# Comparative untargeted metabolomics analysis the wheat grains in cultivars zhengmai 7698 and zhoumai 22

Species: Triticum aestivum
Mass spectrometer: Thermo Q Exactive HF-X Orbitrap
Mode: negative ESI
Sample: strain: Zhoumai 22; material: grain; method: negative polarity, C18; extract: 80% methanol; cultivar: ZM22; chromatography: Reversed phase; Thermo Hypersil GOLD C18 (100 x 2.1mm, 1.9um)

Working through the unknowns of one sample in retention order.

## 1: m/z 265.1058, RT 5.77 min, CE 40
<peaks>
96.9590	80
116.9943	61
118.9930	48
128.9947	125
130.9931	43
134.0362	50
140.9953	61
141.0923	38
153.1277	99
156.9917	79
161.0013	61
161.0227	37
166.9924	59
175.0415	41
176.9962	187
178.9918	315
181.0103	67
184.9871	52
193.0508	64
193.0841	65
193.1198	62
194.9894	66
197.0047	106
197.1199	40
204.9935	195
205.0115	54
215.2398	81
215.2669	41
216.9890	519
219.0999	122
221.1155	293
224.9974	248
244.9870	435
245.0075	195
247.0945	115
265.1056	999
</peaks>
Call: The ion is C12H18NaO5-. This ion alone may not settle the call. The spectrum may be mixed.

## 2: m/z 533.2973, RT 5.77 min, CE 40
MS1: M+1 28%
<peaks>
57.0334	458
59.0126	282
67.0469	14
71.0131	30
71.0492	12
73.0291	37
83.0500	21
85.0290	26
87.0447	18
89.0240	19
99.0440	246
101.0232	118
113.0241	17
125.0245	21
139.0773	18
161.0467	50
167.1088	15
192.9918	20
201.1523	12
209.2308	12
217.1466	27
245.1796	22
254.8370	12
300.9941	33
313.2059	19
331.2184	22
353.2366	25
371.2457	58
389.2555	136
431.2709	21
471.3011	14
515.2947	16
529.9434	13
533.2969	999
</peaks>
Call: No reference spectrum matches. No confident formula.

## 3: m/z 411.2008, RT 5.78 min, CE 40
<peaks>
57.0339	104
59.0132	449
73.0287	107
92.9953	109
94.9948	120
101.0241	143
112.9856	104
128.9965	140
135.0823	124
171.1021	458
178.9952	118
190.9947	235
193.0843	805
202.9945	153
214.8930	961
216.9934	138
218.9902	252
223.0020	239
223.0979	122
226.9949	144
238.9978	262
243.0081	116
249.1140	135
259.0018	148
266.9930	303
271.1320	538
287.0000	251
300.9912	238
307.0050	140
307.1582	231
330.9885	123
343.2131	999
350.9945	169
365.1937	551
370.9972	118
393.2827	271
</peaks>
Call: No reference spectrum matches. No confident formula. Losses from the precursor: CH2O2 to 365.1937. The spectrum may be mixed.

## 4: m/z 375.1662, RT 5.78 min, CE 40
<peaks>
57.0339	82 C3H5O-
59.0127	315 C2H3O2-
71.0126	195 C3H3O2-
71.0496	59 C4H7O-
73.0283	127 C3H5O2-
83.0498	59 C5H7O-
85.0292	84 C4H5O2-
89.0232	165 C3H5O3-
95.0490	197 C6H7O-
98.0370	63
101.0233	146 C4H5O3-
107.0503	66 C7H7O-
112.9859	67
113.0246	84 C5H5O3-
119.0351	87 C4H7O4-
137.0977	93
145.0862	184 C7H13O3-
149.0980	63
151.1120	604 C10H15O-
169.1221	132 C10H17O2-
195.1020	999 C11H15O3-
201.1520	60
206.9899	64
209.1292	314
211.1478	77 C16H19-
214.9750	117
218.9898	87
221.1287	111
239.1291	161
243.1785	72
261.1862	206
266.9924	65
307.1435	385
314.9933	63
354.9980	71
357.2673	69
</peaks>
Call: C17H27O9-; most likely C17H28O9 as [M-H]-. No structure assigned. The spectrum may be mixed.

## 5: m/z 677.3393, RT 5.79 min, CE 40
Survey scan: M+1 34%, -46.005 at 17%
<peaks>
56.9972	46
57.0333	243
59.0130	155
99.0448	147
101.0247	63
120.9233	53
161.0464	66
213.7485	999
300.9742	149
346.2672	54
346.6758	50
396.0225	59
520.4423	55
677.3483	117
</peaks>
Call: Best ion formula, uncertain: C30H52F3O13-. This ion alone may not settle the call. Some main peaks are unassigned, so the spectrum may be mixed.

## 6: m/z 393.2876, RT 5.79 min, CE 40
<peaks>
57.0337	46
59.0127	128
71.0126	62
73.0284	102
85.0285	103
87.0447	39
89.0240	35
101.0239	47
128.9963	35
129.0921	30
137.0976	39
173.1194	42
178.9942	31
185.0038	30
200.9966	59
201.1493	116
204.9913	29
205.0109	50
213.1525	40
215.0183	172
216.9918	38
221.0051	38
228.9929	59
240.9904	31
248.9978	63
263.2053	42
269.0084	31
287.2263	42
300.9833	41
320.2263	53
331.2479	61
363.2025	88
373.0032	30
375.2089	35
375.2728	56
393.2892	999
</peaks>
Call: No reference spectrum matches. No confident formula. The spectrum may be mixed.

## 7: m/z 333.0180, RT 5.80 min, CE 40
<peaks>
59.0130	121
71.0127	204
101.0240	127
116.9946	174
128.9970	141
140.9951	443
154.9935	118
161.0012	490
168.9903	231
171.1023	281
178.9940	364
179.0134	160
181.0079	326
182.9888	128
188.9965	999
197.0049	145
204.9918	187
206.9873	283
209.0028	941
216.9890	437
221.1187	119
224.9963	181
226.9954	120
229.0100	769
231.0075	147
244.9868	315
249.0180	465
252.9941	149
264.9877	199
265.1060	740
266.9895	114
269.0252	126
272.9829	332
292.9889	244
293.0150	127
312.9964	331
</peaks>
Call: Reads as cobalt adduct ion (CoC7H18N2O7S-). The spectrum may be mixed.

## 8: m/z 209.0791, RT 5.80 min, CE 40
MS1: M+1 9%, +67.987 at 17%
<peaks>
59.0126	6
68.9946	6
92.9946	78 C3H2NaO2-
95.0491	17 C6H7O-
111.0051	14 C3H4NaO3- (loss of C6H10O)
118.9920	7
121.0083	5
125.0012	6
140.9948	63
141.0911	269 C8H13O2- (piece *CCCCCCCC(=O)O)
142.9916	66
145.0076	8
155.0686	7
160.9850	8
161.0014	41
165.0912	6
168.9902	26
169.0089	9
179.0683	6
180.9893	52
181.0081	8
181.0838	109 C8H14NaO3- (loss of CO)
183.0996	25
188.9967	82
189.0160	11
191.0683	6
195.0633	14 C8H12NaO4- (loss of CH2)
195.0998	6
197.0789	12
209.0791	999 precursor
</peaks>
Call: Likely Azelaic acid, O=C(O)CCCCCCCC(=O)O (C9H16O4, [M+Na-2H]-). This ion alone may not settle the call.

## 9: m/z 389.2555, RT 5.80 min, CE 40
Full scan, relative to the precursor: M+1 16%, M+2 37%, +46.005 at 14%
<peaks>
57.0338	28 C3H5O-
59.0128	48 C2H3O2-
71.0133	19 C3H3O2-
73.0283	139 C3H5O2-
83.0498	14 C5H7O-
85.0291	24 C4H5O2-
87.0446	13 C4H7O2-
95.0497	14 C6H7O-
97.0656	18 C6H9O-
101.0240	16 C4H5O3-
111.0811	13 C7H11O-
123.0815	16 C8H11O-
128.9970	19
152.9964	13
169.1248	17
171.1018	41 C9H15O3-
173.0047	15
178.9948	20
195.0083	13
200.9987	15
214.9949	13
216.9890	34
221.0066	18
241.1624	18
264.9915	15
285.0022	14
285.2117	24
298.1844	12
301.2054	17
311.2279	18
329.0010	13
329.2344	32
349.0001	18
369.0040	25
371.2422	35 C20H35O6- (loss of H2O)
389.2541	999 precursor
</peaks>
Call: Best ion formula, uncertain: C20H37O7-.

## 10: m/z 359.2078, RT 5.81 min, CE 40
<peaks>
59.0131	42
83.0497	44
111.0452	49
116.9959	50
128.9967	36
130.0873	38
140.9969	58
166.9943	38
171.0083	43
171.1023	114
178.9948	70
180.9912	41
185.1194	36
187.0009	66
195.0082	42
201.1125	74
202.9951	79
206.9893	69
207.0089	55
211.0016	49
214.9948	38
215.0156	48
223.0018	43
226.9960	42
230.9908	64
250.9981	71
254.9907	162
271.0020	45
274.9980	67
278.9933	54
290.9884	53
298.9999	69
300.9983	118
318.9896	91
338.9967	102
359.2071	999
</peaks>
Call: Best ion formula, uncertain: C18H31O7-. The spectrum may be mixed.

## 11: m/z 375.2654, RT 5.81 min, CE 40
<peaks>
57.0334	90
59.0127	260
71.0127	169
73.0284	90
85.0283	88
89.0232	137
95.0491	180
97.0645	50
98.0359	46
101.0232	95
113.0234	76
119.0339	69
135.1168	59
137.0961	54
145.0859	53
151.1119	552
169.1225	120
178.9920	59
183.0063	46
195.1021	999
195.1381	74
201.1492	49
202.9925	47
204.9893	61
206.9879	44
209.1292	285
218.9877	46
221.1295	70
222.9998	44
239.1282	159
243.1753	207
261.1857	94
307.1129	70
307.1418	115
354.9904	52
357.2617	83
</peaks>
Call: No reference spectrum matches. No confident formula. The spectrum may be mixed.

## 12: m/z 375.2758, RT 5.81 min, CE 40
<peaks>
57.0334	62 C3H5O-
59.0127	202 C2H3O2-
71.0127	136 C3H3O2-
73.0284	95 C3H5O2-
85.0285	73 C4H5O2-
89.0233	100 C3H5O3-
95.0491	135 C6H7O-
97.0657	43 C6H9O-
101.0230	76 C4H5O3-
112.9858	38
113.0245	51 C5H5O3-
119.0353	39
135.1188	44
137.0979	44
145.0869	60 C7H13O3-
151.1122	412 C10H15O-
169.1230	91 C10H17O2-
178.9946	40
195.1023	761 C11H15O3-
195.1416	44
202.9949	53
204.9914	52
209.1296	256
211.0031	36
218.9898	43
221.1290	76
239.1286	152
243.1757	194
261.1860	66
307.1152	37
307.1494	108
314.9950	53
334.9960	37
355.0033	47
357.2580	68
375.2732	999 precursor
</peaks>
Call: C20H39O6-; most likely C20H40O6 as [M-H]-. No structure assigned. The spectrum may be mixed.

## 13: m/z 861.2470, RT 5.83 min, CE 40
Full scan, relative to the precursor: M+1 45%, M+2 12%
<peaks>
70.9348	32
74.8934	30
132.0206	306
134.0376	125
160.0160	999
161.0248	53
175.0396	777 C10H7O3-
193.0516	65
300.9765	63
301.0108	46
</peaks>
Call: [M-H]- of C40H46O21; a weak lead is COc1cc(C=CC(=O)OCC2OC(COC(C)=O)(OC3OC(COC(C)=O)C(OC(C)=O)C(OC(C)=O)C3O)C(OC(=O)C=Cc3ccc(O)c(OC)c3)C2O)ccc1O or something close to it. Class: Carboxylic acids and derivatives.

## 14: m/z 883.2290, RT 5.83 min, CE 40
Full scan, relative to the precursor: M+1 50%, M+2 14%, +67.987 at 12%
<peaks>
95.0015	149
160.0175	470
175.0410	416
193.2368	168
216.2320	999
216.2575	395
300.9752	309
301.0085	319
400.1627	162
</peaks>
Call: The ion is C40H44NaO21-. This ion alone may not settle the call. Some main peaks are unassigned, so the spectrum may be mixed.

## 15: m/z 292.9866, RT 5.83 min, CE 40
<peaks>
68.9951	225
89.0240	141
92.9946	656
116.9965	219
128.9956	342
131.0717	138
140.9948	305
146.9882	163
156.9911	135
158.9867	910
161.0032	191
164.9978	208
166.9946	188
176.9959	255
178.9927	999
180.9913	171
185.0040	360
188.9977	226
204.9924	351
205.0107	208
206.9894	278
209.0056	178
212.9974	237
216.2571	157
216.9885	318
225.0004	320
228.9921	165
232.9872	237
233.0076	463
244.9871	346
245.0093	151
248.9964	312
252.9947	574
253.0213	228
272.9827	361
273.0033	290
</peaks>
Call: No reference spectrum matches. No confident formula. The spectrum may be mixed.

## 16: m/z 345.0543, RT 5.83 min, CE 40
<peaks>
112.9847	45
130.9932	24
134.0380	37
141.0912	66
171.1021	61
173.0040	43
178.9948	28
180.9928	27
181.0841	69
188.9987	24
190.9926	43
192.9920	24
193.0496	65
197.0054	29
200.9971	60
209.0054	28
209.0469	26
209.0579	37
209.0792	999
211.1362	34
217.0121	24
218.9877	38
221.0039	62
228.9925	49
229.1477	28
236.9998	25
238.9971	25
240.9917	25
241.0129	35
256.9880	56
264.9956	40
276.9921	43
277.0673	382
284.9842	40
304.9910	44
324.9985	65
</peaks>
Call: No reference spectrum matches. No confident formula. The spectrum may be mixed.
